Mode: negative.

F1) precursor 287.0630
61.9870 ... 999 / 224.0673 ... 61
Tentative composition C9H11N4O7-. Elutes at 5.5 min.

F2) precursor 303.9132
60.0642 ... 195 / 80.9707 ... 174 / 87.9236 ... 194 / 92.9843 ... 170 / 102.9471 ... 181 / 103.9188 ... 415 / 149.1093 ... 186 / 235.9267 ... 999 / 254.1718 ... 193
Reads as inorganic or metal-containing ion. A better scan would help confirm this. Elutes at 4.3 min.

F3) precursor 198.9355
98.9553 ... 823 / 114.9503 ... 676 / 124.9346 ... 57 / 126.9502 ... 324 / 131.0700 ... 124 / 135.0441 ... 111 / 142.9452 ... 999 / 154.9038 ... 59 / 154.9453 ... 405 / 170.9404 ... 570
Reads as inorganic or metal-containing ion. Elutes at 4.2 min.

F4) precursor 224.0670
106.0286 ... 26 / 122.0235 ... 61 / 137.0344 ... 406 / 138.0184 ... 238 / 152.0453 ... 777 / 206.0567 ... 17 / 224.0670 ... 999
[M-H]- of C9H11N3O4, probably 2-hydroxy-N'-(4-nitrophenyl)propanehydrazide, CC(O)C(=O)NNc1ccc([N+](=O)[O-])cc1. Class: Benzene and substituted derivatives. Elutes at 5.4 min.
Peak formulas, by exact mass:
122.0235: C6H4NO2-
137.0344: C6H5N2O2- loss of C3H5NO2
138.0184: C6H4NO3- loss of C3H6N2O
152.0453: C6H6N3O2- loss of C3H4O2
224.0670: C9H10N3O4- (precursor)
Possible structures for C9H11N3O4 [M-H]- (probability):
2-hydroxy-N'-(4-nitrophenyl)propanehydrazide, CC(O)C(=O)NNc1ccc([N+](=O)[O-])cc1: 0.72
none of these: 0.28

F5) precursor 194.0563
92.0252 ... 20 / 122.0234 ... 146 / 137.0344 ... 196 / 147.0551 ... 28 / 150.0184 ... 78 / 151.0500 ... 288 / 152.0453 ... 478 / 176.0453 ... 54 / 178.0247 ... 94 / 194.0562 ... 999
[M-H]- of C8H9N3O3; a weak lead is N'-(4-nitrophenyl)acetohydrazide, CC(=O)NNc1ccc([N+](=O)[O-])cc1 or something close to it. Elutes at 5.8 min.
Peak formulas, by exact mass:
92.0252: C4H2N3-
122.0234: C6H4NO2- loss of C2H4N2O
137.0344: C6H5N2O2- loss of C2H3NO
150.0184: C7H4NO3- loss of CH4N2
151.0500: C7H7N2O2- loss of HNCO
152.0453: C6H6N3O2- loss of C2H2O
176.0453: C8H6N3O2- loss of H2O
178.0247: C7H4N3O3- loss of CH4
194.0562: C8H8N3O3- (precursor)
Possible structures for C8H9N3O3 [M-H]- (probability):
N'-(4-nitrophenyl)acetohydrazide, CC(=O)NNc1ccc([N+](=O)[O-])cc1: 0.33
none of these: 0.67

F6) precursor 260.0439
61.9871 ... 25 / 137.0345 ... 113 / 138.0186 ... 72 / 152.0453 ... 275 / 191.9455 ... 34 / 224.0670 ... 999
[M+Cl]- of C9H11N3O4; best candidate, uncertain: 2-hydroxy-N'-(4-nitrophenyl)propanehydrazide, CC(O)C(=O)NNc1ccc([N+](=O)[O-])cc1. Class: Benzene and substituted derivatives. This ion alone may not settle the call. Elutes at 5.5 min.
Peak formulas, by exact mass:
137.0345: C6H5N2O2-
138.0186: C6H4NO3-
152.0453: C6H6N3O2-
224.0670: C9H10N3O4- loss of HCl

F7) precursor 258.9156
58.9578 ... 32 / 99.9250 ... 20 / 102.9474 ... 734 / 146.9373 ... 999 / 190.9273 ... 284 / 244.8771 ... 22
Reads as inorganic or metal-containing ion. Elutes at 4.0 min.

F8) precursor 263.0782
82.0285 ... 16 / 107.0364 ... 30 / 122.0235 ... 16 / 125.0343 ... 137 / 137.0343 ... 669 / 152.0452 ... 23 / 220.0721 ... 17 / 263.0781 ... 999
Tentative composition C11H11N4O4-. Elutes at 5.1 min.
Peak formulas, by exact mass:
107.0364: C4H3N4-
125.0343: C5H5N2O2-
137.0343: C6H5N2O2-
263.0781: C11H11N4O4- (precursor)

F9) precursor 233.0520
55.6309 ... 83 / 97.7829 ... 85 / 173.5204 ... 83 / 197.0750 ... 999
Tentative composition C9H14ClN2OS-. A better scan would help confirm this. The spectrum may be mixed. Elutes at 5.8 min.
Peak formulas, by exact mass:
197.0750: C9H13N2OS- loss of HCl

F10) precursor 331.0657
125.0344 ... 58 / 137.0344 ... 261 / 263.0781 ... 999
Likely formula C11H12N4O4 ([M-H+HCOONa]-, ion C12H12N4NaO6-). This ion alone may not settle the call. Elutes at 5.2 min.
Peak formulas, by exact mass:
125.0344: C5H5N2O2-
137.0344: C6H5N2O2-
263.0781: C11H11N4O4- loss of CHNaO2

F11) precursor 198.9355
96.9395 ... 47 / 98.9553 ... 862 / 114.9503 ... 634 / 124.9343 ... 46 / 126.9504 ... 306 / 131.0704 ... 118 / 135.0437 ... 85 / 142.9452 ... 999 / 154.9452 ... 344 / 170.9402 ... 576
Reads as inorganic or metal-containing ion. Elutes at 4.9 min.

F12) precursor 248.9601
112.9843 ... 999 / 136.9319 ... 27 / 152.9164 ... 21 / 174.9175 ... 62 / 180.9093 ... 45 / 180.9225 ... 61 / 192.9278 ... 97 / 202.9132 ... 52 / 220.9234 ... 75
Reads as inorganic or metal-containing ion. Elutes at 4.7 min.

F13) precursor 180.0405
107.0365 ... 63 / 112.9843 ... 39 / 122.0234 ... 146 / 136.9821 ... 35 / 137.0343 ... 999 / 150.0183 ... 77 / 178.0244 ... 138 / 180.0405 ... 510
Likely formula C7H7N3O3 ([M-H]-, ion C7H6N3O3-). Class: Benzene and substituted derivatives. Elutes at 5.6 min.
Peak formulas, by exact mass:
122.0234: C6H4NO2- loss of CH2N2O
137.0343: C6H5N2O2- loss of HNCO
180.0405: C7H6N3O3- (precursor)
Possible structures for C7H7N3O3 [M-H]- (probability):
N-(4-nitroanilino)formamide, O=CNNc1ccc([N+](=O)[O-])cc1: 0.23
2-hydrazinyl-5-nitrobenzaldehyde, NNc1ccc([N+](=O)[O-])cc1C=O: 0.05
none of these: 0.72

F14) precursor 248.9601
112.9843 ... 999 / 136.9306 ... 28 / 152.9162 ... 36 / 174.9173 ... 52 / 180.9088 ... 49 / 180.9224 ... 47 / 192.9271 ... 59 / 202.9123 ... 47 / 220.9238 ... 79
Reads as inorganic or metal-containing ion. Elutes at 5.6 min.

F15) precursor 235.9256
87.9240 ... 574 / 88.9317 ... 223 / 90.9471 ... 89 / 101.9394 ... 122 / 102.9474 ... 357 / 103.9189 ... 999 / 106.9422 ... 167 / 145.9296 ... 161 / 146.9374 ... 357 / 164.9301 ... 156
Reads as inorganic or metal-containing ion. Elutes at 4.2 min.

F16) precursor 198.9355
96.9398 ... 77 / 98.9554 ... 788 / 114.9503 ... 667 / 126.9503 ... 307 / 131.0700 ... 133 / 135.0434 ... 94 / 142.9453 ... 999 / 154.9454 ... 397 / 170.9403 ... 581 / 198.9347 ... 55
Reads as inorganic or metal-containing ion. Elutes at 4.6 min.

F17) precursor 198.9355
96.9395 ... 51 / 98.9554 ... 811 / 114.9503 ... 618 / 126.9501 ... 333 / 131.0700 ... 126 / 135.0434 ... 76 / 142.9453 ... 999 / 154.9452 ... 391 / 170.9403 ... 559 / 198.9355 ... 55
Reads as inorganic or metal-containing ion. Elutes at 5.3 min.

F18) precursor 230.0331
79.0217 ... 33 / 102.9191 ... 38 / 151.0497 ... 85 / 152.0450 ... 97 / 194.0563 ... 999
[M+Cl]- of C8H9N3O3; best candidate, uncertain: N'-(4-nitrophenyl)acetohydrazide, CC(=O)NNc1ccc([N+](=O)[O-])cc1. Class: Benzene and substituted derivatives. Elutes at 5.7 min.
Peak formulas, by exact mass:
152.0450: C6H6N3O2- loss of C2H3ClO
194.0563: C8H8N3O3- loss of HCl
Possible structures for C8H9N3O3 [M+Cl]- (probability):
N'-(4-nitrophenyl)acetohydrazide, CC(=O)NNc1ccc([N+](=O)[O-])cc1: 0.54
none of these: 0.46

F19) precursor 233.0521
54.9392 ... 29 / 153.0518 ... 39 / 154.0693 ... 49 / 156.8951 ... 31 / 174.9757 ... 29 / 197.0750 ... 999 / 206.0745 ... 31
Tentative composition C9H14ClN2OS-. A better scan would help confirm this. Elutes at 5.7 min.
Peak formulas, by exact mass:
154.0693: C8H12NS- loss of CH2ClNO
197.0750: C9H13N2OS- loss of HCl

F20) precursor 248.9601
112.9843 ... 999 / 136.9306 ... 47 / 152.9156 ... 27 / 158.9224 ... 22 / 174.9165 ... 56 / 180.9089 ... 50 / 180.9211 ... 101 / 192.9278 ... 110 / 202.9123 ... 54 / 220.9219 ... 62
Reads as inorganic or metal-containing ion. Elutes at 5.1 min.

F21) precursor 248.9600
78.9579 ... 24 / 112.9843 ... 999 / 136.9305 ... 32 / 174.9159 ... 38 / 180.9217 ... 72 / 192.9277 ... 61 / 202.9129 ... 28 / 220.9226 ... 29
Reads as inorganic or metal-containing ion. Elutes at 6.1 min.

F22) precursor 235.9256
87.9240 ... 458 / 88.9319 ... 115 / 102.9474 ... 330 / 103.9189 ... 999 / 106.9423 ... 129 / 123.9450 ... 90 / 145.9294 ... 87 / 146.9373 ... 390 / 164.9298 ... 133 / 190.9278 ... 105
Reads as inorganic or metal-containing ion. Elutes at 5.6 min.

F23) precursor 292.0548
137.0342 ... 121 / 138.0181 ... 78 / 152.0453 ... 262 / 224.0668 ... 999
[M-H+HCOONa]- of C9H11N3O4; best candidate, uncertain: 2-hydroxy-N'-(4-nitrophenyl)propanehydrazide, CC(O)C(=O)NNc1ccc([N+](=O)[O-])cc1. Class: Benzene and substituted derivatives. This ion alone may not settle the call. Elutes at 5.5 min.
Peak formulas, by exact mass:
137.0342: C6H5N2O2-
152.0453: C6H6N3O2-
224.0668: C9H10N3O4- loss of CHNaO2

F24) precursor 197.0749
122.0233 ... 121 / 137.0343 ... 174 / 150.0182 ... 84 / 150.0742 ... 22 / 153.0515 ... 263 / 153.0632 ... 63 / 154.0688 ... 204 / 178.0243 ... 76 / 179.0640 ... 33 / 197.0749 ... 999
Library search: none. Formula: undetermined. Losses from the precursor: H2O to 179.0640, HNCO to 154.0688. Elutes at 5.8 min.

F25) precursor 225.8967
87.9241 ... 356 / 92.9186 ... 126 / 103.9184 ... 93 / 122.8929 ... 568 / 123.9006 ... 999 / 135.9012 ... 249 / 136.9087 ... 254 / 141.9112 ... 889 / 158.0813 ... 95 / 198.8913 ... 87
Reads as inorganic or metal-containing ion. Elutes at 4.1 min.

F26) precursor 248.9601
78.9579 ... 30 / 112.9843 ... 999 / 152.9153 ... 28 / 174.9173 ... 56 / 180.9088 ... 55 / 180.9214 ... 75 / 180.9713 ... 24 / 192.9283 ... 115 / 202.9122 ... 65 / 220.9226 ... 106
Reads as inorganic or metal-containing ion. Elutes at 4.2 min.

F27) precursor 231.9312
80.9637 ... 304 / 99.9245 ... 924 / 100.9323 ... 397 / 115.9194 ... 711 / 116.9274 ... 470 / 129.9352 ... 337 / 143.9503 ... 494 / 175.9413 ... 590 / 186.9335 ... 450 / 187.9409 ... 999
Reads as inorganic or metal-containing ion. Elutes at 4.1 min.

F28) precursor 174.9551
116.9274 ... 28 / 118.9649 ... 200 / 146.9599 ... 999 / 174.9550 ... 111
Reads as calcium adduct ion (CaC3H3O6-). Elutes at 4.2 min.

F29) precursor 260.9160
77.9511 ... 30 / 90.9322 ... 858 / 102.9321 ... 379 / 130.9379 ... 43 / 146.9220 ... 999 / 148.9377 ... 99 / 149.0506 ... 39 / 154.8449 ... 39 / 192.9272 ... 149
Reads as inorganic or metal-containing ion. Elutes at 4.1 min.

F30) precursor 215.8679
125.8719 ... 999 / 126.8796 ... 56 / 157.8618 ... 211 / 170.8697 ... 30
Reads as inorganic or metal-containing ion. Elutes at 4.1 min.

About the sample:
Species: Homo sapiens
Acquired on: Thermo Q Exactive HF hybrid Orbitrap
Clinical group: peanut allergy
Time: mid-childhood
Method: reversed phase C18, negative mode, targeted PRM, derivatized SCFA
Material: stool
Sample metadata: treatment: peanut allergy_mid-childhood; chromatography: Reversed phase; Acquity BEH C18 (150 x 2mm, 1.7um)
Study: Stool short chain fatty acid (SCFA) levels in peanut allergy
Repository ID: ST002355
